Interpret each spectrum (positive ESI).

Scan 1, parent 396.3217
396.3217:100[C22H42N3O3+ (precursor)] 326.2686:14[C19H36NO3+] 296.2693:11[C17H34N3O+] 365.2796:11[C21H37N2O3+] 308.2580:3[C19H34NO2+] 265.2271:3[C16H29N2O+] 283.2376:2[C16H31N2O2+] 290.2475:2[C19H32NO+] 226.2163:2[C14H28NO+] 327.2719:1 347.2687:1[C21H35N2O2+] 366.2827:1 297.2731:1
-> Likely formula C22H41N3O3 ([M+H]+, ion C22H42N3O3+). Estimated probability 0.75. Observed at 324 s.

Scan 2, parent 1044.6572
1000.6664:100[C52H94N3O15+] 1044.6565:92[C53H94N3O17+ (precursor)] 982.6559:27[C52H92N3O14+] 1001.6697:27 940.6437:20 1008.6331:13[C53H90N3O15+] 964.6474:12[C52H90N3O13+] 1026.6431:11 983.6586:4 346.3219:4[C22H40N3+] 990.6259:4 922.6362:4 941.6530:3 466.3616:3
-> [M+H]+ of C53H93N3O17; a weak lead is Neocopiamycin A, CC(CCCC=CCCCNC(=N)N)CC(C)C1OC(=O)C=CC(C)C(O)CC(O)C(C)C(O)CCC(C)C(O)CC2(O)OC(CC(OC(=O)CC(=O)O)CC(O)CC(O)C(C)C(O)C=CC1C)CC(O)C2O or something close to it. Likely class: Macrolides and analogues. Estimated probability 0.53. Observed at 321 s.
Chance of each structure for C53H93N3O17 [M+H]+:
- Neocopiamycin A, CC(CCCC=CCCCNC(=N)N)CC(C)C1OC(=O)C=CC(C)C(O)CC(O)C(C)C(O)CCC(C)C(O)CC2(O)OC(CC(OC(=O)CC(=O)O)CC(O)CC(O)C(C)C(O)C=CC1C)CC(O)C2O (0.45)
- CNC(=N)NCCCC=CCCCC(C)CC(C)C1CC=CC(O)C(C)C(O)CC(O)CC(OC(=O)CC(=O)O)CC2CC(O)C(O)C(O)(CC(O)C(C)CCC(O)C(C)C(O)CC(O)C(C)C=CC(=O)O1)O2 (in silico) (0.03)
- something else (0.52)

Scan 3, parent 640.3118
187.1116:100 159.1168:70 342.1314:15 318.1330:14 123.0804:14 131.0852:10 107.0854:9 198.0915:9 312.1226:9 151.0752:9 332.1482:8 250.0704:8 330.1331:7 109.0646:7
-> By mass alone: 159.1168 C12H15+, 151.0752 C9H11O2+, 131.0852 C10H11+, 123.0804 C8H11O+, 109.0646 C7H9O+, 107.0854 C8H11+. Ranked ion formulas (unconfirmed): C35H46NO10+ (93% of fragment height). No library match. Observed at 322 s.

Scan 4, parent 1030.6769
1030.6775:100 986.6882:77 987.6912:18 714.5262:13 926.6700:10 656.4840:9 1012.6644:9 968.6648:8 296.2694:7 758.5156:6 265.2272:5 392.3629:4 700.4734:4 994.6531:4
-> Mass differences fit H2O to 1012.6644, CO2 to 986.6882. Formula: undetermined. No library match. Observed at 320 s.

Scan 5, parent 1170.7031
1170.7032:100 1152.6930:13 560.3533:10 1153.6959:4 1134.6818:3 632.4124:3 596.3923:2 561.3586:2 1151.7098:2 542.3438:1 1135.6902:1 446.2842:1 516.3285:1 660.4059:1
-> Mass differences fit H2O to 1152.6930, 2 H2O to 1134.6818. Formula: undetermined. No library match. Observed at 321 s.

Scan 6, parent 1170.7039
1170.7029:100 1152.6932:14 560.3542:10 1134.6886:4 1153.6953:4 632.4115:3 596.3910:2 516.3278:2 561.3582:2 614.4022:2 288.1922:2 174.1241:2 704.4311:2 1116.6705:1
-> Mass differences fit H2O to 1152.6932. By mass alone: 174.1241 C7H16N3O2+. Formula: undetermined. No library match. Observed at 326 s.

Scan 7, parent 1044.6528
1044.6555:100[C53H94N3O17+ (precursor)] 1000.6670:98[C52H94N3O15+] 982.6553:28[C52H92N3O14+] 1001.6718:23 940.6436:19 1026.6439:12[C53H92N3O16+] 964.6465:11[C52H90N3O13+] 999.6673:11 1008.6359:9[C53H90N3O15+] 983.6636:5 941.6520:5 922.6380:4 959.9857:4 346.3209:4
-> [M+H]+ of C53H93N3O17; a weak lead is Neocopiamycin A, CC(CCCC=CCCCNC(=N)N)CC(C)C1OC(=O)C=CC(C)C(O)CC(O)C(C)C(O)CCC(C)C(O)CC2(O)OC(CC(OC(=O)CC(=O)O)CC(O)CC(O)C(C)C(O)C=CC1C)CC(O)C2O or something close to it. Estimated probability 0.53. Observed at 323 s.
Chance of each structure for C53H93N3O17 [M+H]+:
- Neocopiamycin A, CC(CCCC=CCCCNC(=N)N)CC(C)C1OC(=O)C=CC(C)C(O)CC(O)C(C)C(O)CCC(C)C(O)CC2(O)OC(CC(OC(=O)CC(=O)O)CC(O)CC(O)C(C)C(O)C=CC1C)CC(O)C2O (0.45)
- CNC(=N)NCCCC=CCCCC(C)CC(C)C1CC=CC(O)C(C)C(O)CC(O)CC(OC(=O)CC(=O)O)CC2CC(O)C(O)C(O)(CC(O)C(C)CCC(O)C(C)C(O)CC(O)C(C)C=CC(=O)O1)O2 (in silico) (0.03)
- something else (0.52)

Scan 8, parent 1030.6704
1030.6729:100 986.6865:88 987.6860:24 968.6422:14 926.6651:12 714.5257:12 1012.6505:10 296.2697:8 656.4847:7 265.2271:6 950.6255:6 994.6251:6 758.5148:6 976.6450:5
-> Tentative composition C53H94N3O16+. What was isolated is the M+2 isotope of that ion. Observed at 323 s.

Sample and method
Source: Streptomyces sp.
Instrument: Q Exactive
Study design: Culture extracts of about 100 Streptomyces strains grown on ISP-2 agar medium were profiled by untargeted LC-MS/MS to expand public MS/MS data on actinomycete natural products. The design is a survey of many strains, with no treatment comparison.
Sample: time: 14 days; material: culture extract; extract: methanol; medium: ISP-2 agar; method: C18 reversed phase, positive mode DDA, Q Exactive
Study: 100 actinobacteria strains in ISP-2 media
